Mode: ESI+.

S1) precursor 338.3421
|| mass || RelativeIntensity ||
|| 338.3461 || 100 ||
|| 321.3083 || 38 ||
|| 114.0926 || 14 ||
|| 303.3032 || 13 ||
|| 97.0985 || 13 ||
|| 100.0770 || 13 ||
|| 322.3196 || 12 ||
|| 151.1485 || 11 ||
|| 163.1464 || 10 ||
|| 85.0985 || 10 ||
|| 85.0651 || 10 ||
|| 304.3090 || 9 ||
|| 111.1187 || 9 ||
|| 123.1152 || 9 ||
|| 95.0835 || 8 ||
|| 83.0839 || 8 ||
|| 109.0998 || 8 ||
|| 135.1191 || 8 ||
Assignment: Losses from the precursor: H2O + NH3 to 303.3032. Small ions: 151.1485 C11H19+, 85.0651 C5H9O+. RT = 469 s

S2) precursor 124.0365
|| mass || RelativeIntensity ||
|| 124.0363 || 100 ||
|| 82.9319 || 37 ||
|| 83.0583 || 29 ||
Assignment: Best ion formula, uncertain: C4H7NNaO2+. This scan alone may not settle the call. RT = 470 s

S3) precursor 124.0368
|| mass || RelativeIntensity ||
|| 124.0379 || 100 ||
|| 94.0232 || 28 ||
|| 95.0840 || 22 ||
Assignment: Best ion formula, uncertain: C4H7NNaO2+. This scan alone may not settle the call. RT = 472 s

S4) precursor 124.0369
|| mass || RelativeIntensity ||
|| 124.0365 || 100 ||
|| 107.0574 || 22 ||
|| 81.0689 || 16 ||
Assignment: Best ion formula, uncertain: C4H7NNaO2+. This scan alone may not settle the call. RT = 473 s

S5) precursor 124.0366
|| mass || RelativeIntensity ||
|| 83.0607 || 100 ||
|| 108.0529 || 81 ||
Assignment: Best ion formula, uncertain: C4H7NNaO2+. This scan alone may not settle the call. RT = 476 s

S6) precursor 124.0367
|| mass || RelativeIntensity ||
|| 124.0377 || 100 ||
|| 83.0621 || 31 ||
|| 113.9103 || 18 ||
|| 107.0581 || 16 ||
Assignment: Best ion formula, uncertain: C4H7NNaO2+. This scan alone may not settle the call. RT = 480 s

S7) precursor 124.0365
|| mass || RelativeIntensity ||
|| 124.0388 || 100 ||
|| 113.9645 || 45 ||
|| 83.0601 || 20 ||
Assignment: Best ion formula, uncertain: C4H7NNaO2+. This scan alone may not settle the call. RT = 484 s

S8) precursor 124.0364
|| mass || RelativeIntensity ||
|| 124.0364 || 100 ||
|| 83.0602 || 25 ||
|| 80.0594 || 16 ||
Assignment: Best ion formula, uncertain: C4H7NNaO2+. This scan alone may not settle the call. RT = 487 s

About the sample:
Source: Homo sapiens
Instrument: maXis
Study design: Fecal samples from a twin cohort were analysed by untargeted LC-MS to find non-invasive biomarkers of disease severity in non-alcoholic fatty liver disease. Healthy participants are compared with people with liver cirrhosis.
Clinical group: healthy
Method: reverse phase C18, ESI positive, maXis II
Material: feces
Extract: methanol-water (1:1)
Study: twin study
MassIVE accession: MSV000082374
